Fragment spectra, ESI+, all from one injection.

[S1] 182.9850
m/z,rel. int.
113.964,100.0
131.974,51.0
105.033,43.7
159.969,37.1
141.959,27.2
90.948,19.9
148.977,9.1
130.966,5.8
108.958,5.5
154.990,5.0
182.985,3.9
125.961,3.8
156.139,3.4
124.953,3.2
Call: Likely inorganic or metal-containing ion. Retention 265 s.

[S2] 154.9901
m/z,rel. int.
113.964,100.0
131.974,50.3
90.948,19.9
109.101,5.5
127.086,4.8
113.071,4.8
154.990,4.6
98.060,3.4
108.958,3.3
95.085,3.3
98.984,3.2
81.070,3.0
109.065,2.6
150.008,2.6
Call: Likely inorganic or metal-containing ion. Retention 289 s.

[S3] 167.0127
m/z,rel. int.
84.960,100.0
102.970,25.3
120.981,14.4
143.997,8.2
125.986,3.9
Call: Likely inorganic or metal-containing ion. Retention 290 s.

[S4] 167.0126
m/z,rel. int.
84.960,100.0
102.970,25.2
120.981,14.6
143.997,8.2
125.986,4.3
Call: Likely inorganic or metal-containing ion. Retention 276 s.

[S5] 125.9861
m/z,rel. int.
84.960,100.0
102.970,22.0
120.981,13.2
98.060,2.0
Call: Probably not a sample metabolite as such: calcium adduct ion, CaC3H4NO2+. Retention 267 s.

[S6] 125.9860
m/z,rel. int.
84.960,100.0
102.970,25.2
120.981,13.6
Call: Probably not a sample metabolite as such: calcium adduct ion, CaC3H4NO2+. Retention 285 s.

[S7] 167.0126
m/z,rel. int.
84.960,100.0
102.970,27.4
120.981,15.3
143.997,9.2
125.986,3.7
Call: Likely inorganic or metal-containing ion. Retention 284 s.

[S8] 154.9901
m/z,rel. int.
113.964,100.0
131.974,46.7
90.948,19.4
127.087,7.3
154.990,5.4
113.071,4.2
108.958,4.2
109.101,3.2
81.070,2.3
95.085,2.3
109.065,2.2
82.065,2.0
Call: Likely inorganic or metal-containing ion. Retention 260 s.

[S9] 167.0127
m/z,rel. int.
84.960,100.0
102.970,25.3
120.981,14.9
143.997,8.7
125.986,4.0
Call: Likely inorganic or metal-containing ion. Retention 296 s.

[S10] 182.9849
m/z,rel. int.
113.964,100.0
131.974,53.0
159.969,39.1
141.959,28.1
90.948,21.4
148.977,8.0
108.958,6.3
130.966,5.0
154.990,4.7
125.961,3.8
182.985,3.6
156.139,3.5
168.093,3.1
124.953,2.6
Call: Likely inorganic or metal-containing ion. Retention 300 s.

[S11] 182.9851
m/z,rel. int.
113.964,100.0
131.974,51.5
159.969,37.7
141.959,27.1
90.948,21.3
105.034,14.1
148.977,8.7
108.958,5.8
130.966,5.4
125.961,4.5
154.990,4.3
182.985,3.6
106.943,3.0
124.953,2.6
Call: Likely inorganic or metal-containing ion. Retention 271 s.

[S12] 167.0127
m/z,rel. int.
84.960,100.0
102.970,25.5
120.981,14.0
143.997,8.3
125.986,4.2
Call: Likely inorganic or metal-containing ion. Retention 270 s.

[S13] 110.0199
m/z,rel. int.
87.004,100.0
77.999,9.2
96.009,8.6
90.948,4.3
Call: Probably not a sample metabolite as such: magnesium adduct ion, MgC2H4N3O+. This scan alone may not settle the call. Retention 258 s.

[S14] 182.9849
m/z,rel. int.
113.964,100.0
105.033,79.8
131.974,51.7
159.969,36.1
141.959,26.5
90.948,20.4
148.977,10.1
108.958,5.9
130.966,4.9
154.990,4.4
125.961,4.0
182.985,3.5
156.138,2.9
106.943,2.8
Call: Likely inorganic or metal-containing ion. Retention 259 s.

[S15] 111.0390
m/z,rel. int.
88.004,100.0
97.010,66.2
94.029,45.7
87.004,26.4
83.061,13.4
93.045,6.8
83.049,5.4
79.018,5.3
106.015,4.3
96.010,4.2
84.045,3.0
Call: No confident formula. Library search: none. Retention 290 s.

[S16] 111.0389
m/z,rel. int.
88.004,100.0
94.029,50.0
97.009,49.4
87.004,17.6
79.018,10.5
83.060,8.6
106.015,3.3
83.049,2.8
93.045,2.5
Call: No confident formula. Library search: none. Retention 255 s.

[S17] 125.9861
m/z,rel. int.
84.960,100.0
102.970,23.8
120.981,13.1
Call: Probably not a sample metabolite as such: calcium adduct ion, CaC3H4NO2+. Retention 274 s.

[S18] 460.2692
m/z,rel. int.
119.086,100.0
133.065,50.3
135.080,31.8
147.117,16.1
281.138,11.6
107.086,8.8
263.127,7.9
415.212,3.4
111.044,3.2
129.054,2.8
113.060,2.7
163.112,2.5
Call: Tentative composition C26H38NO6+. This scan alone may not settle the call. Retention 293 s.
Peak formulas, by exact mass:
  281.138 C15H21O5+
  263.127 C15H19O4+
  147.117 C11H15+
  135.080 C9H11O+
  133.065 C9H9O+
  119.086 C9H11+
  107.086 C8H11+

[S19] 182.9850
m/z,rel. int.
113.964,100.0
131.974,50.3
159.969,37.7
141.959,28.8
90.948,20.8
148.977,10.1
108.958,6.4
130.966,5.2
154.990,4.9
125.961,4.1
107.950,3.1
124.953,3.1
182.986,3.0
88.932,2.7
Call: Likely inorganic or metal-containing ion. Retention 292 s.

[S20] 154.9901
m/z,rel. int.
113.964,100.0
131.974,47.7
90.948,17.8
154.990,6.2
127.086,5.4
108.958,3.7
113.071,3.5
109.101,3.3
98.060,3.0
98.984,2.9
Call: Likely inorganic or metal-containing ion. Retention 274 s.

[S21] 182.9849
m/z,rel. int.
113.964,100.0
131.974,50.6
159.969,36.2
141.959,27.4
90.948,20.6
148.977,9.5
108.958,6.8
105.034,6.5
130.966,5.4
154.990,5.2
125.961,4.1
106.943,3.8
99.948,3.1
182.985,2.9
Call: Likely inorganic or metal-containing ion. Retention 278 s.

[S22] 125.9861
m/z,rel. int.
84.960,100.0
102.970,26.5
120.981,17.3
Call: Probably not a sample metabolite as such: calcium adduct ion, CaC3H4NO2+. Retention 292 s.

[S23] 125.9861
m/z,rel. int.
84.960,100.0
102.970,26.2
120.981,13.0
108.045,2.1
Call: Probably not a sample metabolite as such: calcium adduct ion, CaC3H4NO2+. Retention 280 s.

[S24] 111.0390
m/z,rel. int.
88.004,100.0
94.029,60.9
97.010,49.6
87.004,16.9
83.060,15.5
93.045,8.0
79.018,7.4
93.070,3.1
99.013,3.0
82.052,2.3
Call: No confident formula. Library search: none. Retention 262 s.

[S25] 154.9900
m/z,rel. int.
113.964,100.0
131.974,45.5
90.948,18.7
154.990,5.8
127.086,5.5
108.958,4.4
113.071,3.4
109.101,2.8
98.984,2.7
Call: Likely inorganic or metal-containing ion. Retention 266 s.

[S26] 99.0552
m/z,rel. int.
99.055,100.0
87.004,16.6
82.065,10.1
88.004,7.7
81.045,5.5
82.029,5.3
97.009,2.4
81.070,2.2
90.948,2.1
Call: Ion C4H7N2O+, likely [M+H]+ of C4H6N2O; structure open. Retention 262 s.

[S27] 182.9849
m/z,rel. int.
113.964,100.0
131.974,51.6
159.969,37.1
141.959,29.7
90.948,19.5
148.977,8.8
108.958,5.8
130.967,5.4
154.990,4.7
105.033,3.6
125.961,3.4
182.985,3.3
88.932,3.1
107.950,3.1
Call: Likely inorganic or metal-containing ion. Retention 285 s.

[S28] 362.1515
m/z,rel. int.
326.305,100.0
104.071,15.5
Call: Composition C20H25ClNO3+; not identified further. This scan alone may not settle the call. Much of the strong signal is not assigned to this ion. Retention 297 s.

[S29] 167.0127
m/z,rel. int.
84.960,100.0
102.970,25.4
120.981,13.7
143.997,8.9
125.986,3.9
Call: Likely inorganic or metal-containing ion. Retention 264 s.

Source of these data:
Organism or sample type: Homo sapiens
Instrument: Q Exactive
Clinical group: no disease reported
Method: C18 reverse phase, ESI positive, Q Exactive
Material: tooth powder
Extract: methanol-water (1:1)
Dataset: phase2 1000 teeth
Tags: Teeth, Stains
Accession: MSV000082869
